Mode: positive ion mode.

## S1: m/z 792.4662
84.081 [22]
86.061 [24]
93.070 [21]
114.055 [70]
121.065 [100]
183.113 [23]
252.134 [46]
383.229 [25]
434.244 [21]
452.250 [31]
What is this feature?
Fragments with one fitting formula: 121.065 C8H9O+, 114.055 C5H8NO2+, 93.070 C7H9+, 86.061 C4H8NO+, 84.081 C5H10N+. Often a marker: 84.081 (lysine or pipecolate immonium); isomers are possible. It comes off at 578 s.

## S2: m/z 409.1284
74.097 [100]
90.977 [22]
121.065 [50] (C8H9O+)
153.055 [27] (C8H9O3+)
167.071 [29] (C9H11O3+)
193.050 [20] (C10H9O4+)
203.071 [59] (C12H11O3+)
205.050 [28] (C11H9O4+)
217.866 [48]
381.133 [28]
Annotation?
Likely formula C23H20O7 ([M+H]+, ion C23H21O7+). It comes off at 580 s.
Ranked candidates for C23H20O7 [M+H]+: COc1cc2c(cc1OC)C1C(=O)c3ccc4c(c3OC1C(=O)O2)C=CC(C)(C)O4, p=0.12 | C=C(C)C1Cc2c(ccc3c2OC2(COc4cc(OC)c(OC)cc4C2=O)C3=O)O1, p=0.08 | CC1(C)C=Cc2c(ccc3c2OC2COc4cc5c(cc4C2(O)C3=O)OCCO5)O1 (in silico), p=0.03 | not listed, p=0.77

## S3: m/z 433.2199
57.071 [5] (C4H9+)
71.086 [7] (C5H11+)
74.097 [12]
85.102 [4] (C6H13+)
89.060 [3] (C4H9O2+)
90.977 [2]
133.087 [1] (C6H13O3+)
149.024 [3] (C8H5O3+)
415.208 [2]
433.220 [100] (precursor)
What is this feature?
Best ion formula, uncertain: C22H34NaO7+. This scan alone may not settle the call. It comes off at 581 s.

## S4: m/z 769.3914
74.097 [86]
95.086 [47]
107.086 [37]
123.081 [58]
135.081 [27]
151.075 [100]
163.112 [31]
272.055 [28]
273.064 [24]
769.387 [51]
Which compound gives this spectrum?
Fragments with one fitting formula: 163.112 C11H15O+, 135.081 C9H11O+, 123.081 C8H11O+, 107.086 C8H11+, 95.086 C7H11+. It comes off at 582 s.

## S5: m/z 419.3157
57.071 [53] (C4H9+)
67.055 [5] (C5H7+)
71.086 [100] (C5H11+)
74.097 [19]
85.102 [46] (C6H13+)
90.977 [8]
95.050 [13] (C6H7O+)
95.086 [4] (C7H11+)
149.024 [79] (C8H5O3+)
303.332 [6]
Which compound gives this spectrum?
Likely formula C26H42O4 ([M+H]+, ion C26H43O4+). It comes off at 583 s.
Ranked candidates for C26H42O4 [M+H]+: Diisononyl phthalate, CC(C)CCCCCCOC(=O)c1ccccc1C(=O)OCCCCCCC(C)C, p=0.30 | Bis(3,5,5-trimethylhexyl) phthalate, CC(CCOC(=O)c1ccccc1C(=O)OCCC(C)CC(C)(C)C)CC(C)(C)C, p=0.05 | bis(2,4-dimethylheptyl) benzene-1,2-dicarboxylate, CCCC(C)CC(C)COC(=O)c1ccccc1C(=O)OCC(C)CC(C)CCC, p=0.03 | not listed, p=0.62

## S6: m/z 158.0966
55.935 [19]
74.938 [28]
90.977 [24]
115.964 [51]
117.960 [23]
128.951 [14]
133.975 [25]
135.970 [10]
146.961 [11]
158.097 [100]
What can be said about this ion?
Best ion formula, uncertain: C11H12N+. May be an in-source fragment. Some main peaks are unassigned, so the spectrum may be mixed. It comes off at 587 s.

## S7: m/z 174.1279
105.935 [14]
119.086 [35] (C9H11+ (C3H5N lost))
128.951 [36]
131.086 [19] (C10H11+ (C2H5N lost))
132.081 [21] (C9H10N+ (C3H6 lost))
133.101 [32] (C10H13+ (C2H3N lost))
145.101 [24] (C11H13+ (CH3N lost))
146.961 [25]
147.117 [16] (C11H15+ (HCN lost))
174.127 [100] (precursor)
Identity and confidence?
Ion formula C12H16N+; adduct and structure open. This scan alone may not settle the call. It comes off at 587 s.

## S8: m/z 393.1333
69.034 [7] (C4H5O+)
74.097 [14]
191.070 [22] (C11H11O3+)
232.977 [22]
333.112 [8] (C21H17O4+ (C2H4O2 lost))
335.091 [10] (C20H15O5+ (C3H6O lost))
362.114 [9]
365.138 [100] (C22H21O5+ (CO lost))
366.142 [18]
393.134 [21] (precursor)
Annotation?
Likely formula C23H22O7 ([M+H-H2O]+, ion C23H21O6+). It comes off at 590 s.
Ranked candidates for C23H22O7 [M+H-H2O]+: Sarcolobine, COc1cc2c(cc1OC)C1(O)C(=O)c3ccc4c(c3OC1CO2)C1C(O4)C1(C)C, p=0.15 | [IIN-based: Match], C=C(C)C1Cc2c(ccc3c2OC2COc4cc(OC)c(OC)cc4C2(O)C3=O)O1, p=0.11 | not listed, p=0.74

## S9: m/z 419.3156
57.071 [58] (C4H9+)
64.978 [5]
71.086 [100] (C5H11+)
74.097 [34]
85.102 [45] (C6H13+)
90.977 [8]
95.050 [6] (C6H7O+)
149.023 [85] (C8H5O3+)
150.027 [5]
303.313 [5]
Best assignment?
Likely formula C26H42O4 ([M+H]+, ion C26H43O4+). It comes off at 591 s.
Ranked candidates for C26H42O4 [M+H]+: Diisononyl phthalate, CC(C)CCCCCCOC(=O)c1ccccc1C(=O)OCCCCCCC(C)C, p=0.30 | Bis(3,5,5-trimethylhexyl) phthalate, CC(CCOC(=O)c1ccccc1C(=O)OCCC(C)CC(C)(C)C)CC(C)(C)C, p=0.05 | bis(2,4-dimethylheptyl) benzene-1,2-dicarboxylate, CCCC(C)CC(C)COC(=O)c1ccccc1C(=O)OCC(C)CC(C)CCC, p=0.03 | not listed, p=0.62

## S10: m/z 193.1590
83.086 [42] (C6H11+ (C7H10O lost))
95.086 [75] (C7H11+ (C6H10O lost))
107.086 [50] (C8H11+ (C5H10O lost))
109.102 [62] (C8H13+ (C5H8O lost))
119.086 [38] (C9H11+ (C4H10O lost))
135.044 [62]
135.117 [66] (C10H15+ (C3H6O lost))
137.096 [89] (C9H13O+ (C4H8 lost))
175.148 [40] (C13H19+ (H2O lost))
193.159 [100] (precursor)
Annotation?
Likely formula C13H20O ([M+H]+, ion C13H21O+). It comes off at 592 s.
Ranked candidates for C13H20O [M+H]+: beta-ionone, CC(=O)C=CC1=C(C)CCCC1(C)C, p=0.29 | 2-methyl-3-(2,6,6-trimethylcyclohex-2-en-1-yl)prop-2-enal, CC(C=O)=CC1C(C)=CCCC1(C)C, p=0.04 | 3a,6-dimethyl-6a-propan-2-yl-3,4-dihydro-1H-pentalen-2-one, CC1=CCC2(C)CC(=O)CC12C(C)C, p=0.04 | CC(C)=C1CCC2(C)CC(=O)CC12C, p=0.03 | not listed, p=0.60

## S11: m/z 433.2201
57.071 [6] (C4H9+)
71.086 [8] (C5H11+)
74.097 [11]
85.102 [5] (C6H13+)
89.060 [3] (C4H9O2+)
90.977 [5]
91.058 [4]
149.023 [6] (C8H5O3+)
345.979 [2]
433.220 [100] (precursor)
What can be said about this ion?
Best ion formula, uncertain: C22H34NaO7+. This scan alone may not settle the call. It comes off at 592 s.

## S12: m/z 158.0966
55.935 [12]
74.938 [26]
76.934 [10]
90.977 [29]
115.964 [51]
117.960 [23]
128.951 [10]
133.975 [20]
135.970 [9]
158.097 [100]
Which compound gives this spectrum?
No annotation. It comes off at 592 s.

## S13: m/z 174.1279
55.935 [6]
105.935 [5]
118.065 [13] (C8H8N+ (C4H8 lost))
128.951 [14]
132.081 [24] (C9H10N+ (C3H6 lost))
134.097 [5] (C9H12N+ (C3H4 lost))
146.097 [34] (C10H12N+ (C2H4 lost))
146.961 [8]
159.105 [7] (C11H13N+•)
174.128 [100] (precursor)
What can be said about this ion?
Likely formula C12H15N ([M+H]+, ion C12H16N+). It comes off at 593 s.

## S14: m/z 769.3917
74.097 [83] (C4H12N+)
95.086 [52] (C7H11+)
107.086 [40] (C8H11+)
109.065 [24] (C7H9O+)
123.081 [59] (C8H11O+)
151.076 [100] (C9H11O2+)
163.112 [29] (C11H15O+)
179.107 [32] (C11H15O2+)
272.055 [28]
273.063 [28]
What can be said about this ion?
[M+H]+ of C41H56N2O12; a weak lead is CCCNCc1c2c(O)c3c(O)c(C)c4c(c3c1O)C(=O)C(C)(OC=CC(OC)C(C)C(OC(C)=O)C(C)C(O)C(C)C(O)C(C)C=CC=C(C)C(=O)N2)O4 or something close to it. It comes off at 594 s.
Ranked candidates for C41H56N2O12 [M+H]+: CCN(CC)C(=O)COc1cc2c(O)c3c(O)c(C)c4c(c13)C(=O)C(C)(OC=CC(OC)C(C)C(O)C(C)C(O)C(C)C(O)C(C)C=CC=C(C)C(=O)N2)O4, p=0.29 | CCCNCc1c2c(O)c3c(O)c(C)c4c(c3c1O)C(=O)C(C)(OC=CC(OC)C(C)C(OC(C)=O)C(C)C(O)C(C)C(O)C(C)C=CC=C(C)C(=O)N2)O4, p=0.07 | not listed, p=0.64

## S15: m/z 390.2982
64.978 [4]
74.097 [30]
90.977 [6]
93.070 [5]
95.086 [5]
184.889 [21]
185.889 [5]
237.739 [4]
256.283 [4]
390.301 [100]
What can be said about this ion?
Fragments with one fitting formula: 95.086 C7H11+, 93.070 C7H9+. It comes off at 594 s.

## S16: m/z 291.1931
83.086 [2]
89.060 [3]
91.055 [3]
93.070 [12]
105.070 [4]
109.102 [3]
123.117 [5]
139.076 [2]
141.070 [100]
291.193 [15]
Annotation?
Best ion formula, uncertain: C16H28NaO3+. It comes off at 596 s.

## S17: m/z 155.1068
55.055 [16] (C4H7+ (C5H8O2 lost))
67.055 [48] (C5H7+ (C4H8O2 lost))
69.071 [32] (C5H9+ (C4H6O2 lost))
71.050 [9] (C4H7O+ (C5H8O lost))
72.938 [8]
81.070 [11] (C6H9+ (C3H6O2 lost))
109.102 [100] (C8H13+ (CH2O2 lost))
110.105 [7]
113.964 [10]
155.107 [29] (precursor)
Identity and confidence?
Likely formula C9H14O2 ([M+H]+, ion C9H15O2+). It comes off at 596 s.

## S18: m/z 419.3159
57.071 [47] (C4H9+)
71.086 [100] (C5H11+)
74.097 [22]
80.948 [4]
85.102 [47] (C6H13+)
90.977 [8]
95.050 [8] (C6H7O+)
149.023 [77] (C8H5O3+)
150.026 [6]
373.281 [18]
Identity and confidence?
Likely formula C26H42O4 ([M+H]+, ion C26H43O4+). It comes off at 597 s.
Ranked candidates for C26H42O4 [M+H]+: Diisononyl phthalate, CC(C)CCCCCCOC(=O)c1ccccc1C(=O)OCCCCCCC(C)C, p=0.30 | Bis(3,5,5-trimethylhexyl) phthalate, CC(CCOC(=O)c1ccccc1C(=O)OCCC(C)CC(C)(C)C)CC(C)(C)C, p=0.05 | bis(2,4-dimethylheptyl) benzene-1,2-dicarboxylate, CCCC(C)CC(C)COC(=O)c1ccccc1C(=O)OCC(C)CC(C)CCC, p=0.03 | not listed, p=0.62

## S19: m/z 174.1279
55.935 [7]
105.935 [6]
118.065 [9] (C8H8N+ (C4H8 lost))
123.946 [5]
128.951 [15]
132.081 [20] (C9H10N+ (C3H6 lost))
146.097 [22] (C10H12N+ (C2H4 lost))
146.961 [12]
159.105 [6] (C11H13N+•)
174.128 [100] (precursor)
Best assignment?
Likely formula C12H15N ([M+H]+, ion C12H16N+). It comes off at 599 s.

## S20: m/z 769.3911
74.097 [58] (C4H12N+)
95.086 [55] (C7H11+)
107.086 [37] (C8H11+)
109.065 [27] (C7H9O+)
111.081 [21] (C7H11O+)
123.081 [60] (C8H11O+)
151.075 [100] (C9H11O2+)
163.112 [29] (C11H15O+)
179.107 [30] (C11H15O2+)
272.055 [32] (C14H10NO5+)
Annotation?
[M+H]+ of C41H56N2O12; a weak lead is CCCNCc1c2c(O)c3c(O)c(C)c4c(c3c1O)C(=O)C(C)(OC=CC(OC)C(C)C(OC(C)=O)C(C)C(O)C(C)C(O)C(C)C=CC=C(C)C(=O)N2)O4 or something close to it. It comes off at 599 s.
Ranked candidates for C41H56N2O12 [M+H]+: CCN(CC)C(=O)COc1cc2c(O)c3c(O)c(C)c4c(c13)C(=O)C(C)(OC=CC(OC)C(C)C(O)C(C)C(O)C(C)C(O)C(C)C=CC=C(C)C(=O)N2)O4, p=0.29 | CCCNCc1c2c(O)c3c(O)c(C)c4c(c3c1O)C(=O)C(C)(OC=CC(OC)C(C)C(OC(C)=O)C(C)C(O)C(C)C(O)C(C)C=CC=C(C)C(=O)N2)O4, p=0.07 | not listed, p=0.64

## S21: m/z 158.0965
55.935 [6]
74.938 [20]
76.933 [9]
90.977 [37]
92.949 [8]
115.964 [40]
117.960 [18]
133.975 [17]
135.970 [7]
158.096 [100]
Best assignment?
Not annotated. It comes off at 602 s.

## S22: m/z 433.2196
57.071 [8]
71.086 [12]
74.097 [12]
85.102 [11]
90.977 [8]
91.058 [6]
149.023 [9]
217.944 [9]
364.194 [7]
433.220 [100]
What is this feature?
Best ion formula, uncertain: C22H34NaO7+. This scan alone may not settle the call. It comes off at 602 s.

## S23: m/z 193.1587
81.070 [27] (C6H9+ (C7H12O lost))
83.086 [20] (C6H11+ (C7H10O lost))
95.086 [34] (C7H11+ (C6H10O lost))
107.086 [27] (C8H11+ (C5H10O lost))
109.101 [57] (C8H13+ (C5H8O lost))
119.086 [30] (C9H11+ (C4H10O lost))
135.044 [54]
135.117 [32] (C10H15+ (C3H6O lost))
137.096 [100] (C9H13O+ (C4H8 lost))
193.159 [90] (precursor)
Annotation?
Likely formula C13H20O ([M+H]+, ion C13H21O+). It comes off at 602 s.
Ranked candidates for C13H20O [M+H]+: Ionone, CC(=O)C=CC1C(C)=CCCC1(C)C, p=0.11 | not listed, p=0.89

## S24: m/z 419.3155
57.071 [52] (C4H9+)
67.055 [3]
71.086 [100] (C5H11+)
72.089 [5]
74.097 [20]
85.102 [52] (C6H13+)
90.977 [7]
95.049 [5] (C6H7O+)
136.918 [3]
149.023 [84] (C8H5O3+)
Identity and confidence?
Likely formula C26H42O4 ([M+H]+, ion C26H43O4+). It comes off at 604 s.
Ranked candidates for C26H42O4 [M+H]+: Diisononyl phthalate, CC(C)CCCCCCOC(=O)c1ccccc1C(=O)OCCCCCCC(C)C, p=0.30 | Bis(3,5,5-trimethylhexyl) phthalate, CC(CCOC(=O)c1ccccc1C(=O)OCCC(C)CC(C)(C)C)CC(C)(C)C, p=0.05 | bis(2,4-dimethylheptyl) benzene-1,2-dicarboxylate, CCCC(C)CC(C)COC(=O)c1ccccc1C(=O)OCC(C)CC(C)CCC, p=0.03 | not listed, p=0.62

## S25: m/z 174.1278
55.935 [5]
105.935 [6]
118.065 [8] (C8H8N+ (C4H8 lost))
128.951 [11]
132.081 [21] (C9H10N+ (C3H6 lost))
145.076 [4]
146.096 [14] (C10H12N+ (C2H4 lost))
146.961 [9]
159.105 [7] (C11H13N+•)
174.128 [100] (precursor)
Annotation?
Likely formula C12H15N ([M+H]+, ion C12H16N+). This scan alone may not settle the call. It comes off at 604 s.

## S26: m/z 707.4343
74.097 [9]
220.162 [9]
443.278 [8] (C25H40NaO5+)
461.288 [79] (C25H42NaO6+)
462.291 [14]
493.315 [47] (C26H46NaO7+)
494.319 [8]
675.411 [31] (C36H60NaO10+ (CH4O lost))
676.412 [9]
707.433 [100] (precursor)
Annotation?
[M+Na]+ of C37H64O11; a weak lead is CCC1(C2OC(C3OC(O)(CO)C(C)CC3C)CC2C)CCC(C2(C)CCC3(CC(O)C(C)C(C(C)C(OC)C(C)C(=O)OC)O3)O2)O1 or something close to it. It comes off at 607 s.
Ranked candidates for C37H64O11 [M+Na]+: CCC1(C2OC(C3OC(CO)(OC)C(C)CC3C)CC2C)CCC(C2(C)CCC3(CC(O)C(C)C(C(C)C(OC)C(C)C(=O)O)O3)O2)O1, p=0.12 | CCC1(C2OC(C3OC(O)(CO)C(C)CC3C)CC2C)CCC(C2(C)CCC3(CC(O)C(C)C(C(C)C(OC)C(C)C(=O)OC)O3)O2)O1, p=0.08 | CCC1(C2CCC(CC)(C3OC(C4OC(O)(CO)C(C)CC4C)CC3C)O2)CCC2(CC(O)C(C)C(C(C)C(OC)C(C)C(=O)O)O2)O1, p=0.05 | not listed, p=0.75

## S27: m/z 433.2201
57.071 [9] (C4H9+)
62.982 [6]
71.086 [13] (C5H11+)
74.097 [13]
85.102 [9] (C6H13+)
89.060 [4] (C4H9O2+)
90.977 [10]
149.023 [13] (C8H5O3+)
303.309 [3]
433.220 [100] (precursor)
Identity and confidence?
Ion formula C22H34NaO7+; adduct and structure open. This scan alone may not settle the call. It comes off at 610 s.

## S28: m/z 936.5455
209.042 [39] (C8H10NaO5+)
320.111 [16] (C14H19NNaO6+)
345.203 [39] (C19H30NaO4+)
381.240 [20] (C23H34NaO3+)
409.235 [66] (C24H34NaO4+)
441.261 [17]
453.225 [21] (C25H34NaO6+)
607.398 [24] (C36H56NaO6+)
614.330 [19] (C32H49NNaO9+)
936.545 [100] (precursor)
Annotation?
[M+Na]+ of C51H79NO13, probably Rapamycin, COC1CC2CCC(C)C(O)(O2)C(=O)C(=O)N2CCCCC2C(=O)OC(C(C)CC2CCC(O)C(OC)C2)CC(=O)C(C)C=C(C)C(O)C(OC)C(=O)C(C)CC(C)C=CC=CC=C1C. It comes off at 610 s.
Ranked candidates for C51H79NO13 [M+Na]+: Rapamycin, COC1CC2CCC(C)C(O)(O2)C(=O)C(=O)N2CCCCC2C(=O)OC(C(C)CC2CCC(O)C(OC)C2)CC(=O)C(C)C=C(C)C(O)C(OC)C(=O)C(C)CC(C)C=CC=CC=C1C, p=0.70 | COC1CC2CCC(C)C(OC)(O2)C(=O)C(=O)N2CCCCC2C(=O)OC(C(C)CC2CCC(O)C(OC)C2)CC(=O)C(C)C=C(C)C(O)C(OC)C(=O)C(C)CCC=CC=CC=C1C, p=0.04 | COC1CC2CCC(C)C(O)(O2)C(=O)C(=O)N2CCCCC2C(=O)OC(C(C)CC2CCC(O)C(CO)C2)CC(=O)C(C)=CC(C)C(O)C(OC)C(=O)C(C)CC(C)C=CC=CC=C1C, p=0.03 | not listed, p=0.23

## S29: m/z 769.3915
74.097 [93] (C4H12N+)
90.977 [39]
95.086 [54] (C7H11+)
107.086 [35] (C8H11+)
109.065 [45] (C7H9O+)
111.081 [46] (C7H11O+)
123.081 [54] (C8H11O+)
151.076 [100] (C9H11O2+)
158.964 [38]
226.951 [75]
Identity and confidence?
[M+H]+ of C41H56N2O12; a weak lead is CCCNCc1c2c(O)c3c(O)c(C)c4c(c3c1O)C(=O)C(C)(OC=CC(OC)C(C)C(OC(C)=O)C(C)C(O)C(C)C(O)C(C)C=CC=C(C)C(=O)N2)O4 or something close to it. It comes off at 611 s.
Ranked candidates for C41H56N2O12 [M+H]+: CCN(CC)C(=O)COc1cc2c(O)c3c(O)c(C)c4c(c13)C(=O)C(C)(OC=CC(OC)C(C)C(O)C(C)C(O)C(C)C(O)C(C)C=CC=C(C)C(=O)N2)O4, p=0.29 | CCCNCc1c2c(O)c3c(O)c(C)c4c(c3c1O)C(=O)C(C)(OC=CC(OC)C(C)C(OC(C)=O)C(C)C(O)C(C)C(O)C(C)C=CC=C(C)C(=O)N2)O4, p=0.07 | not listed, p=0.64

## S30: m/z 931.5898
81.071 [41] (C6H9+)
84.081 [100] (C5H10N+ tetrahydropyridinium (piperidine type))
93.070 [46] (C7H9+)
95.086 [45] (C7H11+)
105.070 [49] (C8H9+)
107.086 [61] (C8H11+)
130.087 [98] (C6H12NO2+)
133.101 [47] (C10H13+)
147.117 [56] (C11H15+)
175.112 [51] (C12H15O+)
Best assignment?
[M+NH4]+ of C51H79NO13, probably Rapamycin, COC1CC2CCC(C)C(O)(O2)C(=O)C(=O)N2CCCCC2C(=O)OC(C(C)CC2CCC(O)C(OC)C2)CC(=O)C(C)C=C(C)C(O)C(OC)C(=O)C(C)CC(C)C=CC=CC=C1C. Class: Peptidomimetics. It comes off at 611 s.
Ranked candidates for C51H79NO13 [M+NH4]+: Rapamycin, COC1CC2CCC(C)C(O)(O2)C(=O)C(=O)N2CCCCC2C(=O)OC(C(C)CC2CCC(O)C(OC)C2)CC(=O)C(C)C=C(C)C(O)C(OC)C(=O)C(C)CC(C)C=CC=CC=C1C, p=0.78 | Seco Rapamycin, COC(CC1CCC(C)C(O)(C(=O)C(=O)N2CCCCC2C(=O)O)O1)C(C)=CC=CC=CC(C)CC(C)C(=O)C(OC)C(O)C(C)=CC(C)C(=O)C=CC(C)CC1CCC(O)C(OC)C1, p=0.04 | not listed, p=0.18

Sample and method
Mass spectrometer: Q Exactive HF
Preparation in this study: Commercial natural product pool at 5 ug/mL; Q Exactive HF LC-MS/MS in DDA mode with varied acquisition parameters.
Run details: material: commercial natural products pool; dose: 5 ug/mL; method: DDA, isolation window setting 3
Data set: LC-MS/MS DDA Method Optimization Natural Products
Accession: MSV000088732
